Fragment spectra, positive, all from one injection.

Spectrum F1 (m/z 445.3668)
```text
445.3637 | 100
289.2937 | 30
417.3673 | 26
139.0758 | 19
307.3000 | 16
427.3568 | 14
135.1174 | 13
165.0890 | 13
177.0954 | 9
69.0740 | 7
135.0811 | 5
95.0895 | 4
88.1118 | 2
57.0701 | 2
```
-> Best ion formula, uncertain: C29H49O3+. A better scan would help confirm this. Elutes at 9.9 min.

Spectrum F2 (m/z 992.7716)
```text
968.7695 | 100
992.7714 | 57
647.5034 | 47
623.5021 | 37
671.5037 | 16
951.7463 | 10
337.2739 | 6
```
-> Composition C65H102NO6+; not identified further. Elutes at 9.9 min.

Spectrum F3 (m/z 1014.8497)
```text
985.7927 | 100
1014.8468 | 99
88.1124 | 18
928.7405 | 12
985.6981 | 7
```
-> Best ion formula, uncertain: C66H112NO6+. A better scan would help confirm this. Elutes at 10.0 min.

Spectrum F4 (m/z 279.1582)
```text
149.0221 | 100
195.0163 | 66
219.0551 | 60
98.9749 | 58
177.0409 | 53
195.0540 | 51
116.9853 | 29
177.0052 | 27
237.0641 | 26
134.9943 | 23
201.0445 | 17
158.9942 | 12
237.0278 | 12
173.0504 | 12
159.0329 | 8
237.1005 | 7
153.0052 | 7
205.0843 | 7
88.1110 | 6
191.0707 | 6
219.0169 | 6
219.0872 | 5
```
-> Ion C16H23O4+, likely [M+H]+ of C16H22O4; structure open. Much of the strong signal is not assigned to this ion. Elutes at 9.8 min.

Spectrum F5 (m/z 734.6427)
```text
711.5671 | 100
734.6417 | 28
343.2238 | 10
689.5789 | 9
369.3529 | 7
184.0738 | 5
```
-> Best ion formula, uncertain: C49H84NO3+. Much of the strong signal is not assigned to this ion. Elutes at 9.8 min.

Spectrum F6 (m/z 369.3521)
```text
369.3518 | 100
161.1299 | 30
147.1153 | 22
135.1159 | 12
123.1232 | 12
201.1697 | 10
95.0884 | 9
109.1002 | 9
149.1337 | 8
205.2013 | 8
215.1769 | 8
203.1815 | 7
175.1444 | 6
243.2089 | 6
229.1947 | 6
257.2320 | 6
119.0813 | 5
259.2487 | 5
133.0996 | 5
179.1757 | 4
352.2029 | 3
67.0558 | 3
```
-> Composition C27H45+; not identified further. Elutes at 9.8 min.

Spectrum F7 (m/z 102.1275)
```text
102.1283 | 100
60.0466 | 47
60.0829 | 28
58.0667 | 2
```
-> Best ion formula, uncertain: C6H16N+. Elutes at 9.8 min.

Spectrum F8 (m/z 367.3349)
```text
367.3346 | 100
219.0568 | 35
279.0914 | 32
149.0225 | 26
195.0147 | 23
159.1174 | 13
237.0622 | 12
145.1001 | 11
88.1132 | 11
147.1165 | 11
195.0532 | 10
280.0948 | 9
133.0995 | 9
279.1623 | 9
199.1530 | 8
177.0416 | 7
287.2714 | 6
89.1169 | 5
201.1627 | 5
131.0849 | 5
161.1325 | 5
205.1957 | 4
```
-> Best ion formula, uncertain: C27H43+. A better scan would help confirm this. Elutes at 9.8 min.

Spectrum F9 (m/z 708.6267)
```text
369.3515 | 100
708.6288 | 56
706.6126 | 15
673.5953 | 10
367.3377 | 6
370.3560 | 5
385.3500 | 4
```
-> Ion C47H82NO3+, likely [M+NH4]+ of C47H78O3; structure open. Estimated probability 0.89. Elutes at 9.9 min.
Peak formulas, by exact mass: m/z 367.3377 C27H43+ | m/z 369.3515 C27H45+ | m/z 673.5953 C47H77O2+ loss of H2O + NH3 | m/z 708.6288 C47H82NO3+ (precursor)

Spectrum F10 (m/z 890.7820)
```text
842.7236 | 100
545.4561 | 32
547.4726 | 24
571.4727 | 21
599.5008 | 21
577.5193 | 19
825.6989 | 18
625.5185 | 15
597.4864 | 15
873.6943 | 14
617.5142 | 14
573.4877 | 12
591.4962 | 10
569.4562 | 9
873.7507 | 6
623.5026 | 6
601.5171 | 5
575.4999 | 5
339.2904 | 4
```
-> Best ion formula, uncertain: C55H104NO7+. Likely class: Carboxylic acids and derivatives. Estimated probability 0.55. Elutes at 9.8 min.
Peak formulas, by exact mass: m/z 339.2904 C21H39O3+ | m/z 545.4561 C35H61O4+ | m/z 547.4726 C35H63O4+ | m/z 573.4877 C37H65O4+ | m/z 575.4999 C37H67O4+ | m/z 577.5193 C37H69O4+ | m/z 591.4962 C37H67O5+ | m/z 601.5171 C39H69O4+ | m/z 617.5142 C39H69O5+ | m/z 842.7236 C53H96NO6+ loss of C2H8O | m/z 873.7507 C55H101O7+ loss of NH3

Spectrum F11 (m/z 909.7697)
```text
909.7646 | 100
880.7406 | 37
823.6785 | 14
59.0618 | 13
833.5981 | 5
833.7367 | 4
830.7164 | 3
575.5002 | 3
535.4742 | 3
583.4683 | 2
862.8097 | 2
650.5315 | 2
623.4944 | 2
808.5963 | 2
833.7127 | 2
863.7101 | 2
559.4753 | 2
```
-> Best ion formula, uncertain: C57H101N2O6+. Another ion of the same compound would help confirm this. Estimated probability 0.81. Elutes at 9.9 min.
Peak formulas, by exact mass: m/z 623.4944 C36H67N2O6+ | m/z 650.5315 C39H72NO6+ | m/z 823.6785 C53H91O6+ loss of C4H10N2 | m/z 833.7127 C54H93N2O4+ loss of C3H8O2 | m/z 863.7101 C56H95O6+ loss of CH6N2 | m/z 880.7406 C56H98NO6+ loss of CH3N | m/z 909.7646 C57H101N2O6+ (precursor)

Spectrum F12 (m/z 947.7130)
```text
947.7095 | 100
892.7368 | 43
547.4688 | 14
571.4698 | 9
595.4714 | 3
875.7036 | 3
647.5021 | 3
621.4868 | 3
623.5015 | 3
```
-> Best ion formula, uncertain: C61H96NaO6+. Elutes at 9.9 min.

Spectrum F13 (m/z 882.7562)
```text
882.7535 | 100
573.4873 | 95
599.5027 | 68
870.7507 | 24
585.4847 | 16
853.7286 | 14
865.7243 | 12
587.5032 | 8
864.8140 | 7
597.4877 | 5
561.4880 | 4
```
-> Best ion formula, uncertain: C56H100NO6+. Likely class: Glycerolipids. Estimated probability 0.78. Elutes at 10.0 min.
Peak formulas, by exact mass: m/z 561.4880 C36H65O4+ | m/z 573.4873 C37H65O4+ | m/z 585.4847 C38H65O4+ | m/z 587.5032 C38H67O4+ | m/z 597.4877 C39H65O4+ | m/z 599.5027 C39H67O4+ | m/z 853.7286 C55H97O6+ loss of CH3N | m/z 865.7243 C56H97O6+ loss of NH3 | m/z 882.7535 C56H100NO6+ (precursor)

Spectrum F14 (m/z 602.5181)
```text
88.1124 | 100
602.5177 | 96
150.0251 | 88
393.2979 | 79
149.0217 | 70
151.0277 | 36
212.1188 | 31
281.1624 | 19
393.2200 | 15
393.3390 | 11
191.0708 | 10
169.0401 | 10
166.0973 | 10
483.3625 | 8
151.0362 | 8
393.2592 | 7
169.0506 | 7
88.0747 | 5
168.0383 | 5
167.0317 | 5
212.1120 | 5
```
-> Low-mass fragments fit 88.1124 C5H14N+, 88.0747 C4H10NO+. Elutes at 9.7 min.

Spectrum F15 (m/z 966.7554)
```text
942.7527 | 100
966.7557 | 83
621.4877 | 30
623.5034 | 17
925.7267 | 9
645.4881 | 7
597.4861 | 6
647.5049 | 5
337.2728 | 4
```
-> Composition C63H100NO6+; not identified further. Elutes at 9.8 min.

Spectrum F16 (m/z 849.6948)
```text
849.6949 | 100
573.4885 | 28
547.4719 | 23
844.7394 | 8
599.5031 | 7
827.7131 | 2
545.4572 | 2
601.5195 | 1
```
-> Best ion formula, uncertain: C53H94NaO6+. Estimated probability 0.67. Elutes at 10.0 min.

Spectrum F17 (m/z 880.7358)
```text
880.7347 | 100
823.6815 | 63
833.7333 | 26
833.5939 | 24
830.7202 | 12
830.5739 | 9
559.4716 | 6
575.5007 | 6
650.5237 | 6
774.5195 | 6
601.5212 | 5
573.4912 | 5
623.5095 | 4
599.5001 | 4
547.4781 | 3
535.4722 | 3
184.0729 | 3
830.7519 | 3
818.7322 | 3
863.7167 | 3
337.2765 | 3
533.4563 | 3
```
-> Best ion formula, uncertain: C56H98NO6+. Elutes at 9.9 min.
Peak formulas, by exact mass: m/z 533.4563 C34H61O4+ | m/z 535.4722 C34H63O4+ | m/z 559.4716 C36H63O4+ | m/z 575.5007 C37H67O4+ | m/z 599.5001 C39H67O4+ | m/z 818.7322 C55H96NO3+ loss of CH2O3 | m/z 823.6815 C53H91O6+ loss of C3H7N | m/z 830.7202 C52H96NO6+ loss of C4H2 | m/z 863.7167 C56H95O6+ loss of NH3 | m/z 880.7347 C56H98NO6+ (precursor)

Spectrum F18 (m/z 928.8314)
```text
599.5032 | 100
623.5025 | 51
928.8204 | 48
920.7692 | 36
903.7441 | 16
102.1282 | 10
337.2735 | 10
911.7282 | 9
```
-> Best ion formula, uncertain: C59H110NO6+. Elutes at 10.0 min.

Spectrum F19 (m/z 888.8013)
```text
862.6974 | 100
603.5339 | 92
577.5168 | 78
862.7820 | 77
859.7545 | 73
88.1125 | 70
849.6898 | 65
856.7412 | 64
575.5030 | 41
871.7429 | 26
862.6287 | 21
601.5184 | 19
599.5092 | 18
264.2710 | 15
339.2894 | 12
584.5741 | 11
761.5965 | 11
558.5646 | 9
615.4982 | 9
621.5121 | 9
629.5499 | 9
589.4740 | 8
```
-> Best ion formula, uncertain: C56H106NO6+. Likely class: Glycerolipids. Estimated probability 0.84. Elutes at 10.0 min.
Peak formulas, by exact mass: m/z 339.2894 C21H39O3+ | m/z 558.5646 C38H72NO+ | m/z 575.5030 C37H67O4+ | m/z 577.5168 C37H69O4+ | m/z 584.5741 C40H74NO+ | m/z 601.5184 C39H69O4+ | m/z 603.5339 C39H71O4+ | m/z 621.5121 C38H69O6+ | m/z 629.5499 C41H73O4+ | m/z 862.7820 C54H104NO6+ loss of C2H2

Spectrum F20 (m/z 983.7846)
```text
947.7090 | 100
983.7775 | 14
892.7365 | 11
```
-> Best ion formula, uncertain: C63H103N2O6+. Another ion of the same compound would help confirm this. Much of the strong signal is not assigned to this ion. Elutes at 9.9 min.

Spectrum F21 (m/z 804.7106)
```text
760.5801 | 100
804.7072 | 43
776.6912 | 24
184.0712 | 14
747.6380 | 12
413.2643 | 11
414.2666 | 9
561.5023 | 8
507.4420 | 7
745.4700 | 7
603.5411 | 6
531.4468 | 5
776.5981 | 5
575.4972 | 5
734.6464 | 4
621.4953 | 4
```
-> Best ion formula, uncertain: C50H94NO6+. Elutes at 9.8 min.

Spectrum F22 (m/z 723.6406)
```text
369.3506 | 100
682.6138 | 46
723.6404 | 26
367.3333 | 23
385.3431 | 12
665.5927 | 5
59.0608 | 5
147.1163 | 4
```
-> Best ion formula, uncertain: C47H83N2O3+. Another ion of the same compound would help confirm this. Estimated probability 0.55. Elutes at 9.9 min.
Peak formulas, by exact mass: m/z 59.0608 C2H7N2+ | m/z 147.1163 C11H15+ | m/z 369.3506 C27H45+ | m/z 385.3431 C22H45N2O3+ | m/z 665.5927 C44H77N2O2+ loss of C3H6O | m/z 682.6138 C45H80NO3+ loss of C2H3N | m/z 723.6404 C47H83N2O3+ (precursor)

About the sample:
Species: Mus musculus
Time: 10 months
Treatment: maternal control diet plus BPA
Material: plasma
Dataset: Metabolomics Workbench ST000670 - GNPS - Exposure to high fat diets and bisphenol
